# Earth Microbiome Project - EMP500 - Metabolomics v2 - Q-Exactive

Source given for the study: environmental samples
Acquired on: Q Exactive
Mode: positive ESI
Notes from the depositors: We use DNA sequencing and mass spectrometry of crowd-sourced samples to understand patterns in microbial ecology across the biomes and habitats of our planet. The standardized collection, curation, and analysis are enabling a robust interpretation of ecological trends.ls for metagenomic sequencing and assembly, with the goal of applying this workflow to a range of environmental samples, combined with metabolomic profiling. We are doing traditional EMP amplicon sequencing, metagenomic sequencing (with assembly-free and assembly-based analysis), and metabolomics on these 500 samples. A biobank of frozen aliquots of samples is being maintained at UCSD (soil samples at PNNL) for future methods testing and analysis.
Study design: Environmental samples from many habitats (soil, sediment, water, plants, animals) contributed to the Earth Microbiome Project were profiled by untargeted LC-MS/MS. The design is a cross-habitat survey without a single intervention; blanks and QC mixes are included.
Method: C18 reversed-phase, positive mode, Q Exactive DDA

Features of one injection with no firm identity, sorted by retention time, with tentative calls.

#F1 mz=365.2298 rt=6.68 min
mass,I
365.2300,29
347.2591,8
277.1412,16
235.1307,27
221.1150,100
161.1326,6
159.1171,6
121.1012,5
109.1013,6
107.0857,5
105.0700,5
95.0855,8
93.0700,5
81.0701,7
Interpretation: Best ion formula, uncertain: C19H34NaO5+. Another ion of the same compound would help confirm this.
Peak assignments: 81.0701 C6H9+ | 93.0700 C7H9+ | 95.0855 C7H11+ | 105.0700 C8H9+ | 107.0857 C8H11+ | 109.1013 C8H13+ | 159.1171 C12H15+ | 161.1326 C12H17+ | 221.1150 C11H18NaO3+ | 235.1307 C12H20NaO3+ | 277.1412 C14H22NaO4+ (loss of C5H12O) | 365.2300 C19H34NaO5+ precursor

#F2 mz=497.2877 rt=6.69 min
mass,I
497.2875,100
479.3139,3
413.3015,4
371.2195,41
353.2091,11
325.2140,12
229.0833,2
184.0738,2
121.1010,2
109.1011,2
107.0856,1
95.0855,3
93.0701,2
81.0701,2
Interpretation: C28H42NaO6+; most likely C28H42O6 as [M+Na]+. No structure assigned.
Peak assignments: 81.0701 C6H9+ | 93.0701 C7H9+ | 95.0855 C7H11+ | 109.1011 C8H13+ | 229.0833 C12H14NaO3+ | 325.2140 C20H30NaO2+ | 353.2091 C21H30NaO3+ | 371.2195 C21H32NaO4+ | 413.3015 C25H42NaO3+ (loss of C3O3) | 497.2875 C28H42NaO6+ precursor

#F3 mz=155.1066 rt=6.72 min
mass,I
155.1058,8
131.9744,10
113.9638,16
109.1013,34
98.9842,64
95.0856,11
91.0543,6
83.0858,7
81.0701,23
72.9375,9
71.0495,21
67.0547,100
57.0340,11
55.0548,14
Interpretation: C9H15O2+; most likely C9H14O2 as [M+H]+. No structure assigned.
Peak assignments: 55.0548 C4H7+ | 57.0340 C3H5O+ (loss of C6H10O) | 67.0547 C5H7+ (loss of C4H8O2) | 71.0495 C4H7O+ (loss of C5H8O) | 81.0701 C6H9+ (loss of C3H6O2) | 83.0858 C6H11+ (loss of C3H4O2) | 91.0543 C7H7+ (loss of C2H8O2) | 95.0856 C7H11+ (loss of C2H4O2) | 109.1013 C8H13+ (loss of CH2O2) | 155.1058 C9H15O2+ precursor

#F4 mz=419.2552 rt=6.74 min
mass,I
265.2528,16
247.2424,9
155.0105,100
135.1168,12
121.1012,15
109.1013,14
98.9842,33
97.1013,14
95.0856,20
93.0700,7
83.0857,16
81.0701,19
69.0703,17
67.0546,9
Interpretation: [M+H]+ of C21H39O6P; a weak lead is CPA(18:1(9Z)/0:0), CCCCCCCCC=CCCCCCCCC(=O)OCC1COP(=O)(O)O1 or something close to it. Class: Glycerophospholipids.
Peak assignments: 67.0546 C5H7+ | 69.0703 C5H9+ | 81.0701 C6H9+ | 83.0857 C6H11+ | 93.0700 C7H9+ | 95.0856 C7H11+ | 97.1013 C7H13+ | 98.9842 H4O4P+ | 109.1013 C8H13+ | 155.0105 C3H8O5P+ | 247.2424 C18H31+ | 265.2528 C18H33O+

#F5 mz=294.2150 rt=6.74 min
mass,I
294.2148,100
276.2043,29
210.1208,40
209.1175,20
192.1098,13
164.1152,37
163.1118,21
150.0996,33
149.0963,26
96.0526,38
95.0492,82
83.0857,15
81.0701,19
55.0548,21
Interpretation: Composition C18H29O3+; not identified further. What was isolated is the M+1 isotope of that ion.

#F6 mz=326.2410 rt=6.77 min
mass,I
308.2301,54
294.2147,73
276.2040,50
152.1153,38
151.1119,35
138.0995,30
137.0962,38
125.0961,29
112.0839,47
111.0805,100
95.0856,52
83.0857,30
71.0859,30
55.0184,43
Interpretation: Best ion formula, uncertain: C19H33O4+. What was isolated is the M+1 isotope of that ion.

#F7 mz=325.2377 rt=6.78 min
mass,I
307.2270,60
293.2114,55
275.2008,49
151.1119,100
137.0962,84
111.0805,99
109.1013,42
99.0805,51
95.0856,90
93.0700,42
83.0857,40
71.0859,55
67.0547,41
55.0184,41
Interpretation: Tentatively the lipid FA 18:3;O2 methyl ester (C19H32O4, [M+H]+).
Peak assignments: 55.0184 C3H3O+ | 67.0547 C5H7+ | 71.0859 C5H11+ | 83.0857 C6H11+ | 93.0700 C7H9+ | 95.0856 C7H11+ | 99.0805 C6H11O+ | 109.1013 C8H13+ | 111.0805 C7H11O+ | 137.0962 C9H13O+ | 151.1119 C10H15O+ | 275.2008 C18H27O2+ (loss of CH6O2) | 293.2114 C18H29O3+ (loss of CH4O) | 307.2270 C19H31O3+ (loss of H2O)

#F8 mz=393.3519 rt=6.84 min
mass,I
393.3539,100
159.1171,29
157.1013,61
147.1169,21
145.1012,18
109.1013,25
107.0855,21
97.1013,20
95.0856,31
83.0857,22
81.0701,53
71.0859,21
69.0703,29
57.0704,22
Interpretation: Best ion formula, uncertain: C29H45+. Another ion of the same compound would help confirm this.
Peak assignments: 57.0704 C4H9+ | 69.0703 C5H9+ | 71.0859 C5H11+ | 81.0701 C6H9+ | 83.0857 C6H11+ | 95.0856 C7H11+ | 97.1013 C7H13+ | 107.0855 C8H11+ | 109.1013 C8H13+ | 145.1012 C11H13+ | 157.1013 C12H13+ | 159.1171 C12H15+ | 393.3539 C29H45+ precursor

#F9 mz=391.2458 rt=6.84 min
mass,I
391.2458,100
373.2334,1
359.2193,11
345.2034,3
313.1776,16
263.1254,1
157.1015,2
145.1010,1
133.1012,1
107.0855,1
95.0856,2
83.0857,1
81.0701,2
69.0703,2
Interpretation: Best ion formula, uncertain: C21H36NaO5+.
Peak assignments: 69.0703 C5H9+ | 81.0701 C6H9+ | 83.0857 C6H11+ | 95.0856 C7H11+ | 107.0855 C8H11+ | 145.1010 C11H13+ | 157.1015 C12H13+ | 263.1254 C13H20NaO4+ | 345.2034 C19H30NaO4+ (loss of C2H6O) | 359.2193 C20H32NaO4+ (loss of CH4O) | 391.2458 C21H36NaO5+ precursor

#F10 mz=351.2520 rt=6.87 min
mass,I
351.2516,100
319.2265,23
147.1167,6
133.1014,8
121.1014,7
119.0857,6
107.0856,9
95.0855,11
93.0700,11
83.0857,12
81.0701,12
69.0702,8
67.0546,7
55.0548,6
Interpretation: C21H35O4+; most likely C21H34O4 as [M+H]+. No structure assigned.
Peak assignments: 55.0548 C4H7+ | 67.0546 C5H7+ | 69.0702 C5H9+ | 81.0701 C6H9+ | 83.0857 C6H11+ | 93.0700 C7H9+ | 95.0855 C7H11+ | 107.0856 C8H11+ | 119.0857 C9H11+ | 319.2265 C20H31O3+ (loss of CH4O) | 351.2516 C21H35O4+ precursor

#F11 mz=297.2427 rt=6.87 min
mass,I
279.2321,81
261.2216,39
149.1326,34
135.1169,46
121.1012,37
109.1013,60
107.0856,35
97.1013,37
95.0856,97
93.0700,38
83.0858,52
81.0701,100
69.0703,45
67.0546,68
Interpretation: Tentatively the lipid FA 18:1;O2 (C18H34O4, [M+H-H2O]+).
Peak assignments: 67.0546 C5H7+ | 69.0703 C5H9+ | 81.0701 C6H9+ | 83.0858 C6H11+ | 93.0700 C7H9+ | 95.0856 C7H11+ | 97.1013 C7H13+ | 107.0856 C8H11+ | 109.1013 C8H13+ | 149.1326 C11H17+ | 261.2216 C18H29O+ (loss of 2 H2O) | 279.2321 C18H31O2+ (loss of H2O)

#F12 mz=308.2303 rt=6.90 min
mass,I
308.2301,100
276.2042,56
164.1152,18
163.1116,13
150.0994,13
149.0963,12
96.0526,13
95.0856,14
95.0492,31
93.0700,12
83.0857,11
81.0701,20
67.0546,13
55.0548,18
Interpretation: Best ion formula, uncertain: C19H31O3+. What was isolated is the M+1 isotope of that ion.

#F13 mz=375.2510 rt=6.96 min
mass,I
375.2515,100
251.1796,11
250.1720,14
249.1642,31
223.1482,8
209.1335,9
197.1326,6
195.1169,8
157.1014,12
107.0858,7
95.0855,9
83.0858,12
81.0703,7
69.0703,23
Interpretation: Composition C21H36NaO4+; not identified further. Another ion of the same compound would help confirm this.
Peak assignments: 69.0703 C5H9+ | 81.0703 C6H9+ | 83.0858 C6H11+ | 95.0855 C7H11+ | 107.0858 C8H11+ | 157.1014 C12H13+ | 195.1169 C15H15+ | 197.1326 C15H17+ | 251.1796 C19H23+ | 375.2515 C21H36NaO4+ precursor

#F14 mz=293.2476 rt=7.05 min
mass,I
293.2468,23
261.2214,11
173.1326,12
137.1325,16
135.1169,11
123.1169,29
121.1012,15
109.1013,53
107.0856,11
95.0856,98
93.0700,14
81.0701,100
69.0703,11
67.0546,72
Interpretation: Tentatively the lipid FA 18:3 methyl ester (C19H32O2, [M+H]+).
Peak assignments: 67.0546 C5H7+ | 69.0703 C5H9+ | 81.0701 C6H9+ | 93.0700 C7H9+ | 95.0856 C7H11+ | 107.0856 C8H11+ | 109.1013 C8H13+ | 123.1169 C9H15+ | 137.1325 C10H17+ | 261.2214 C18H29O+ (loss of CH4O) | 293.2468 C19H33O2+ precursor

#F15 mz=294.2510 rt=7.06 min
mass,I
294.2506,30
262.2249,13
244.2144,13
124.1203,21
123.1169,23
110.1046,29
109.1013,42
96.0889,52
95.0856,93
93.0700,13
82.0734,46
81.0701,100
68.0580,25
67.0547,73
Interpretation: Tentatively the lipid FA 18:3 methyl ester (C19H32O2, [M+H]+). What was isolated is the M+1 isotope of that ion.

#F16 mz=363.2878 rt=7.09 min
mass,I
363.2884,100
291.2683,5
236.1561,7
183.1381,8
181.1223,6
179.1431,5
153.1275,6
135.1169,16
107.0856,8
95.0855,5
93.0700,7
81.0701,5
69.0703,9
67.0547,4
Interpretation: Best ion formula, uncertain: C21H40NaO3+. Another ion of the same compound would help confirm this.
Peak assignments: 67.0547 C5H7+ | 69.0703 C5H9+ | 81.0701 C6H9+ | 93.0700 C7H9+ | 95.0855 C7H11+ | 107.0856 C8H11+ | 153.1275 C10H17O+ | 179.1431 C12H19O+ | 181.1223 C11H17O2+ | 183.1381 C11H19O2+ | 291.2683 C20H35O+ (loss of CH5NaO2) | 363.2884 C21H40NaO3+ precursor

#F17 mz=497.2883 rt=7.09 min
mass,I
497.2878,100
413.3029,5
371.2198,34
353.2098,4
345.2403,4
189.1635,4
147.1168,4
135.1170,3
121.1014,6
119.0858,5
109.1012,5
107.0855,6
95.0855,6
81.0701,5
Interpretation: Best ion formula, uncertain: C28H42NaO6+. Another ion of the same compound would help confirm this.
Peak assignments: 81.0701 C6H9+ | 95.0855 C7H11+ | 107.0855 C8H11+ | 109.1012 C8H13+ | 119.0858 C9H11+ | 189.1635 C14H21+ | 345.2403 C20H34NaO3+ | 353.2098 C21H30NaO3+ | 371.2198 C21H32NaO4+ | 413.3029 C25H42NaO3+ (loss of C3O3) | 497.2878 C28H42NaO6+ precursor

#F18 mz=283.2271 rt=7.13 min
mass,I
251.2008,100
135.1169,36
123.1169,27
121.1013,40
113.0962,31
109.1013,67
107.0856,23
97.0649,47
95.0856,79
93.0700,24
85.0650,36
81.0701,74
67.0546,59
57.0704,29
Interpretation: Tentatively the lipid FA 16:2;O methyl ester (C17H30O3, [M+H]+).
Peak assignments: 57.0704 C4H9+ | 67.0546 C5H7+ | 81.0701 C6H9+ | 85.0650 C5H9O+ | 93.0700 C7H9+ | 95.0856 C7H11+ | 97.0649 C6H9O+ | 107.0856 C8H11+ | 109.1013 C8H13+ | 113.0962 C7H13O+ | 123.1169 C9H15+ | 251.2008 C16H27O2+ (loss of CH4O)

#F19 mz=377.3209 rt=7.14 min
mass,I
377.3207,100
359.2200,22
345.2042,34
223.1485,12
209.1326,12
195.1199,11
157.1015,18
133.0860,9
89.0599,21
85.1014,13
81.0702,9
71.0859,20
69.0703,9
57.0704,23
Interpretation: Best ion formula, uncertain: C28H41+. Class: Steroids and steroid derivatives. A better scan would help confirm this.
Peak assignments: 57.0704 C4H9+ | 69.0703 C5H9+ | 71.0859 C5H11+ | 81.0702 C6H9+ | 85.1014 C6H13+ | 157.1015 C12H13+ | 209.1326 C16H17+ | 223.1485 C17H19+ | 377.3207 C28H41+ precursor

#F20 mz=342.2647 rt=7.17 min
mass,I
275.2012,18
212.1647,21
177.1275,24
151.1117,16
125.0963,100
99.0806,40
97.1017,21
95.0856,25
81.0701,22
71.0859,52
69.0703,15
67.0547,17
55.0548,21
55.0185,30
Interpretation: Tentative formulas, best first: C19H36NO4+ (91% of fragment height). Under C19H36NO4+: assigned ions: 275.2012 C18H27O2+, 212.1647 C12H22NO2+, 177.1275 C12H17O+, 151.1117 C10H15O+, 125.0963 C8H13O+, 99.0806 C6H11O+, 97.1017 C7H13+, 95.0856 C7H11+, 81.0701 C6H9+, 71.0859 C5H11+, 69.0703 C5H9+, 67.0547 C5H7+, 55.0548 C4H7+, 55.0185 C3H3O+. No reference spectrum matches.

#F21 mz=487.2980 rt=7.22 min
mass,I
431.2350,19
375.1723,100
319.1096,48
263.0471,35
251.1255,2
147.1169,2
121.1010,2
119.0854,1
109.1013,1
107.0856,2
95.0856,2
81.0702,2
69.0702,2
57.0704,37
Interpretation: Tentatively CC(C)(C)c1cc2c(c(C(C)(C)C)c1)OP(=O)(O)Oc1c(cc(C(C)(C)C)cc1C(C)(C)C)C2 (C29H43O4P, [M+H]+). Class: Organic phosphoric acids and derivatives.
Structure candidates for C29H43O4P [M+H]+, most likely first: CC(C)(C)c1cc2c(c(C(C)(C)C)c1)OP(=O)(O)Oc1c(cc(C(C)(C)C)cc1C(C)(C)C)C2, p=53% | CC(C)(C)c1ccc2c(C(C)(C)C)c1Cc1c(C(C)(C)C)ccc(c1C(C)(C)C)OP(=O)(O)O2, p=4% | COP1(=O)Oc2c(cc(C(C)(C)C)cc2C(C)(C)C)-c2cc(C(C)(C)C)cc(C(C)(C)C)c2O1, p=4% | CC(C)(C)c1cc2c(c(C(C)(C)C)c1)Cc1c(cc(C(C)(C)C)cc1C(C)(C)C)OP(=O)(O)O2, p=4% | other, p=35%
Peak assignments: 57.0704 C4H9+ | 263.0471 C13H12O4P+ | 319.1096 C17H20O4P+ | 375.1723 C21H28O4P+ | 431.2350 C25H36O4P+ (loss of C4H8)

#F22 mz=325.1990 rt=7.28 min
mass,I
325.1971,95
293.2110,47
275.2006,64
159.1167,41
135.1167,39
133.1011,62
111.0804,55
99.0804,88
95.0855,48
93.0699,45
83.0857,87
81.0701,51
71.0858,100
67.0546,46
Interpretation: By mass alone: 159.1167 C12H15+, 111.0804 C7H11O+, 99.0804 C6H11O+, 95.0855 C7H11+, 93.0699 C7H9+, 83.0857 C6H11+, 81.0701 C6H9+, 71.0858 C5H11+, 67.0546 C5H7+. Tentative formulas, best first: C16H30NaO5+ (85% of fragment height). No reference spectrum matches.

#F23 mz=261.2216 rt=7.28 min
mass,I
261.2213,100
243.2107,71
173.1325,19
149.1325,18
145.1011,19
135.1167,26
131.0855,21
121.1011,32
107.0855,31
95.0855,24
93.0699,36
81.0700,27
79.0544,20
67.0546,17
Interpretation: Tentatively the lipid FA 18:3 (C18H30O2, [M+H-H2O]+).
Peak assignments: 67.0546 C5H7+ | 79.0544 C6H7+ | 81.0700 C6H9+ | 93.0699 C7H9+ | 95.0855 C7H11+ | 107.0855 C8H11+ | 131.0855 C10H11+ | 145.1011 C11H13+ | 149.1325 C11H17+ | 173.1325 C13H17+ (loss of C5H12O) | 243.2107 C18H27+ (loss of H2O) | 261.2213 C18H29O+ precursor

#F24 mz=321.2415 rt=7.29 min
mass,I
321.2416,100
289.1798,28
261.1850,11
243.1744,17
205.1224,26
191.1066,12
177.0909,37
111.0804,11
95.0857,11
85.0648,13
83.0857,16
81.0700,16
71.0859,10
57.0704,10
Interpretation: By mass alone: 111.0804 C7H11O+, 95.0857 C7H11+, 85.0648 C5H9O+, 83.0857 C6H11+, 81.0700 C6H9+, 71.0859 C5H11+, 57.0704 C4H9+. Formula: undetermined. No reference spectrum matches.

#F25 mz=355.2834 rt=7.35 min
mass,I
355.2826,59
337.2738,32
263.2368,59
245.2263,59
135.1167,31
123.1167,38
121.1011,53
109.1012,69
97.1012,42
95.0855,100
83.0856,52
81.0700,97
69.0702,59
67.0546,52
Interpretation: C21H39O4+; most likely C21H38O4 as [M+H]+. No structure assigned.
Peak assignments: 67.0546 C5H7+ | 69.0702 C5H9+ | 81.0700 C6H9+ | 83.0856 C6H11+ | 95.0855 C7H11+ | 97.1012 C7H13+ | 109.1012 C8H13+ | 123.1167 C9H15+ | 245.2263 C18H29+ | 263.2368 C18H31O+ (loss of C3H8O3) | 337.2738 C21H37O3+ (loss of H2O) | 355.2826 C21H39O4+ precursor

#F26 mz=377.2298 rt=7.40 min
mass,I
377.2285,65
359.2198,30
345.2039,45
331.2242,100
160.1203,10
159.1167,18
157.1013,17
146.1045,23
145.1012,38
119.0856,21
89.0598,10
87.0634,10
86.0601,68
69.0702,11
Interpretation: C20H34NaO5+; most likely C20H34O5 as [M+Na]+. No structure assigned.
Peak assignments: 69.0702 C5H9+ | 119.0856 C9H11+ | 145.1012 C11H13+ | 157.1013 C12H13+ | 159.1167 C12H15+ | 331.2242 C19H32NaO3+ (loss of CH2O2) | 345.2039 C19H30NaO4+ (loss of CH4O) | 359.2198 C20H32NaO4+ (loss of H2O) | 377.2285 C20H34NaO5+ precursor

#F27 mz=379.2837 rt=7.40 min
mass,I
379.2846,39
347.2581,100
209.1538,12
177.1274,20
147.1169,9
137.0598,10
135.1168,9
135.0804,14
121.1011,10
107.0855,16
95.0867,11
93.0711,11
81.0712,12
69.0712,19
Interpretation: C23H39O4+; most likely C23H38O4 as [M+H]+. No structure assigned.
Peak assignments: 107.0855 C8H11+ | 135.0804 C9H11O+ | 137.0598 C8H9O2+ | 177.1274 C12H17O+ | 209.1538 C13H21O2+ | 347.2581 C22H35O3+ (loss of CH4O) | 379.2846 C23H39O4+ precursor

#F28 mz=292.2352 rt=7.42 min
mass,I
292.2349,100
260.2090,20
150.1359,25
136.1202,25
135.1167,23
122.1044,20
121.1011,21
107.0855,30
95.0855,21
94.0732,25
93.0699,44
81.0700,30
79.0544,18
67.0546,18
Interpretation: Composition C19H31O2+; not identified further. What was isolated is the M+1 isotope of that ion.

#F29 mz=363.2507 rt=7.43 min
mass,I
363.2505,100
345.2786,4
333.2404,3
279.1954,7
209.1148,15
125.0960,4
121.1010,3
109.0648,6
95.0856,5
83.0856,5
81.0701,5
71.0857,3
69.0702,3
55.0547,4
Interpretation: Best ion formula, uncertain: C20H36NaO4+.
Peak assignments: 55.0547 C4H7+ | 69.0702 C5H9+ | 71.0857 C5H11+ | 81.0701 C6H9+ | 83.0856 C6H11+ | 95.0856 C7H11+ | 109.0648 C7H9O+ | 125.0960 C8H13O+ | 209.1148 C10H18NaO3+ | 279.1954 C17H27O3+ (loss of C3H9NaO) | 333.2404 C19H34NaO3+ (loss of CH2O) | 363.2505 C20H36NaO4+ precursor
